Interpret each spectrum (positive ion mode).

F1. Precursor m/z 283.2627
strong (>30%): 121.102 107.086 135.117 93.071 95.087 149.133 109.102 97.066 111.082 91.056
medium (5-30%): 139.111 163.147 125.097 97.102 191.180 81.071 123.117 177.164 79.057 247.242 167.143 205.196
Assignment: The ion is C18H35O2+. Another ion of the same compound would help confirm this. Retention 7.1 min.

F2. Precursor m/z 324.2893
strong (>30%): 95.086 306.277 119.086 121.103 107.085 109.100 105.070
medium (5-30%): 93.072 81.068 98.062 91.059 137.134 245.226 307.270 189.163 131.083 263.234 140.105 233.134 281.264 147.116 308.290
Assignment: The ion is C20H38NO2+. Retention 7.1 min.

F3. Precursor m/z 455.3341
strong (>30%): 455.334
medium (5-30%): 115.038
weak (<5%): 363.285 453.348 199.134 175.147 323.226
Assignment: The ion is C24H48NaO6+. This scan alone may not settle the call. Retention 7.2 min.

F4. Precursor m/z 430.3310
strong (>30%): 120.082 [C8H10N+] 428.372 166.086 [C9H12NO2+]
medium (5-30%): 85.030 311.297 369.300 144.101 [C7H14NO2+] 121.087
weak (<5%): 149.061 370.306 366.303 131.050 [C9H7O+] 267.268 [C18H35O+] 149.135 86.030 93.072 109.102 135.115 320.295 413.348 162.112 95.087
Assignment: The ion is C27H44NO3+. This scan alone may not settle the call. Retention 7.2 min.

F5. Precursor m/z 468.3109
strong (>30%): 136.076 [C8H10NO+] 165.055 [C9H9O3+] 294.315
medium (5-30%): 182.081 [C9H12NO3+] 147.044 [C9H7O2+] 123.044 [C7H7O2+] 295.318 119.049 [C8H7O+] 133.102 [C10H13+] 119.086 [C9H11+] 203.180 [C15H23+] 312.325 105.071 [C8H9+] 137.079 145.101 [C11H13+] 131.086 [C10H11+] 91.055 [C7H7+] 147.117 [C11H15+] 161.131 185.132 [C14H17+] 171.116 [C13H15+] 166.059
Assignment: Tentatively the lipid FA 20:4 amide of tyrosine (C29H41NO4, [M+H]+). Retention 7.2 min.

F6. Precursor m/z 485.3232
strong (>30%): 187.036 [C9H8NaO3+] 321.275 [C19H38NaO2+] 485.323 [C28H46NaO5+ (precursor)]
medium (5-30%): 322.280 188.039
weak (<5%): 205.048 323.291 321.213 164.073 191.066 197.126 207.106 101.059 217.084 281.044 147.115 203.019 149.098
Assignment: Best ion formula, uncertain: C28H46NaO5+. Retention 7.3 min.

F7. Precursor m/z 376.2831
strong (>30%): 105.071 [C8H9+] 133.100 [C10H13+] 117.071 [C9H9+] 119.086 [C9H11+] 131.087 145.101 [C11H13+] 93.072 91.055 269.227 [C20H29+] 185.133 [C14H17+] 203.178 171.116 [C13H15+] 157.102 121.101 [C9H13+] 199.146 147.117 [C11H15+]
medium (5-30%): 107.085 [C8H11+] 129.070 [C10H9+] 189.161 287.238 [C20H31O+] 175.150 159.119
Assignment: Probably FA 20:4 amide of alanine, C23H37NO3, as [M+H]+. This scan alone may not settle the call. Retention 7.3 min.

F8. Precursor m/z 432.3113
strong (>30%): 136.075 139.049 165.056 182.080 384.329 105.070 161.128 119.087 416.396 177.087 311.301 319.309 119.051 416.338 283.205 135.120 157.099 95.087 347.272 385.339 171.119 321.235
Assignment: Best ion formula, uncertain: C26H42NO4+. Some main peaks are unassigned, so the spectrum may be mixed. Retention 7.3 min.

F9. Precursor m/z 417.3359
strong (>30%): 137.060 [C8H9O2+]
medium (5-30%): 188.074 146.061 287.199 [C19H27O2+] 159.092 119.086 [C9H11+] 191.109 91.058 185.099 163.081 189.135 218.201 177.161 222.153 178.168 250.179 185.132 [C14H17+] 111.119 132.081 183.074 109.101 [C8H13+] 273.182
Assignment: Best ion formula, uncertain: C27H45O3+. Retention 7.4 min.

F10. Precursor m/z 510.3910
strong (>30%): 341.304 [C21H41O3+]
medium (5-30%): 184.074 [C5H15NO4P+] 124.999 510.391 [C26H57NO6P+ (precursor)] 285.280 [C18H37O2+] 358.279 157.075 259.172 229.049 289.214 133.101 [C10H13+] 508.376 131.078 203.081 99.118 149.132 [C11H17+] 185.097 [C13H13O+] 175.147 107.087 163.111 [C11H15O+]
weak (<5%): 204.143 173.022 [C3H10O6P+]
Assignment: Best ion formula, uncertain: C26H57NO6P+. Class: Glycerophospholipids. Retention 7.5 min.

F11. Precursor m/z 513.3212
strong (>30%): 341.304 [C21H41O3+]
medium (5-30%): 342.307 155.009 98.985 173.024
weak (<5%): 120.044 511.204 511.337 247.055 267.269 [C18H35O+] 109.105 237.128 91.054 343.310 209.151 510.399 221.118 257.160 219.178 267.139 99.088 140.067
Assignment: Best ion formula, uncertain: C28H49O6S+. This scan alone may not settle the call. Retention 7.5 min.

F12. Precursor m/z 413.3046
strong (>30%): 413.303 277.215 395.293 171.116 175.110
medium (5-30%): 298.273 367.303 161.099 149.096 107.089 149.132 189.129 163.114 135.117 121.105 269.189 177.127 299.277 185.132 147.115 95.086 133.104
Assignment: The ion is C27H41O3+. Retention 7.5 min.

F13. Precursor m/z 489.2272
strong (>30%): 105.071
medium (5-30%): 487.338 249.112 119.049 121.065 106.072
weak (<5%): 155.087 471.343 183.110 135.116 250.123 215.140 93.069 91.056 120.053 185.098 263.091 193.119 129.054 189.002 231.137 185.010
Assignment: Best ion formula, uncertain: C30H33O6+. Another ion of the same compound would help confirm this. Retention 7.5 min.

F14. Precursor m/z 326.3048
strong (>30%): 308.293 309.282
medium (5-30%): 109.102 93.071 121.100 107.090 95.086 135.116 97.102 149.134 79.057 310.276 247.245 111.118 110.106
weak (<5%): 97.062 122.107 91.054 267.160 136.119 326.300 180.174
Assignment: The ion is C20H40NO2+. Retention 7.6 min.

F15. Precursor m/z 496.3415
strong (>30%): 136.076 [C8H10NO+] 165.056
medium (5-30%): 182.079 166.058 123.044 [C7H7O2+] 121.102 [C9H13+] 147.044 [C9H7O2+] 93.072 131.085 [C10H11+] 133.101 [C10H13+] 161.135 315.267 [C22H35O+] 91.055 [C7H7+] 157.105 119.049 [C8H7O+] 183.082 137.078 145.100 119.083
weak (<5%): 218.198 272.164 [C17H22NO2+] 203.180 [C15H23+]
Assignment: Likely formula C31H45NO4 ([M+H]+, ion C31H46NO4+). This scan alone may not settle the call. Retention 7.7 min.

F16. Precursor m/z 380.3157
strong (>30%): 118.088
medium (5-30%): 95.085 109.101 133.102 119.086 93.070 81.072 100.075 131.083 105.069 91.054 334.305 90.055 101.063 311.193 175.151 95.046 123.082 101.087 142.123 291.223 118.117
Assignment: The ion is C23H42NO3+. Retention 7.7 min.

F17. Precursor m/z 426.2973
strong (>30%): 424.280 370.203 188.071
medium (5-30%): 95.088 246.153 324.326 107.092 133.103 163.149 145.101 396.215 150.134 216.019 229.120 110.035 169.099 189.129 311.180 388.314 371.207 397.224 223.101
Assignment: The ion is C25H41NNaO3+. Another ion of the same compound would help confirm this. Retention 7.7 min.

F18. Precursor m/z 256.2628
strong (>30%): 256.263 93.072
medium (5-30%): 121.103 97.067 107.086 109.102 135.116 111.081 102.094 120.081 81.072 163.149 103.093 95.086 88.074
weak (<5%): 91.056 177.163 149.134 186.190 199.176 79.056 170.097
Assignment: Best ion formula, uncertain: C16H34NO+. This scan alone may not settle the call. Retention 7.7 min.

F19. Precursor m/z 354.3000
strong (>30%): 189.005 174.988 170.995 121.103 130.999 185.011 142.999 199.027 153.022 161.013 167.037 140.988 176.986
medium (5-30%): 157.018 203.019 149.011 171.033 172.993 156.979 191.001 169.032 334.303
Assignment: Best ion formula, uncertain: C21H40NO3+. This scan alone may not settle the call. Some main peaks are unassigned, so the spectrum may be mixed. Retention 7.8 min.

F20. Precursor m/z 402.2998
strong (>30%): 120.081 [C8H10N+]
medium (5-30%): 166.085 121.085 105.069 [C8H9+] 257.226 [C19H29+]
weak (<5%): 91.054 [C7H7+] 131.051 103.055 149.129 175.148 135.121 147.122 116.972 107.048 173.134 187.149 93.072 161.133 185.134 109.100 189.161 119.088
Assignment: Likely formula C25H39NO3 ([M+H]+, ion C25H40NO3+). This scan alone may not settle the call. Retention 7.8 min.

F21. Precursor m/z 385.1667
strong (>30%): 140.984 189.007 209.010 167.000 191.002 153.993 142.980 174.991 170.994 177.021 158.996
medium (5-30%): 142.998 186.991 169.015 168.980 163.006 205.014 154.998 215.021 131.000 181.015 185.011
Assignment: Reads as metal adduct ion. Retention 7.8 min.

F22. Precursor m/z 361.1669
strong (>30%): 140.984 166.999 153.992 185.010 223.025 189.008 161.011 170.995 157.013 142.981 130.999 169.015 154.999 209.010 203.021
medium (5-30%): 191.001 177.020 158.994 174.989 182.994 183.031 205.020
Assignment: Reads as metal adduct ion. Retention 7.9 min.

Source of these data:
Species: Mus musculus
Acquired on: impact
Run details: method: C18 RP-UHPLC, Bruker Maxis Impact, positive ESI; health: healthy; extract: methanol-water (1:1); material: caecum tissue
Study: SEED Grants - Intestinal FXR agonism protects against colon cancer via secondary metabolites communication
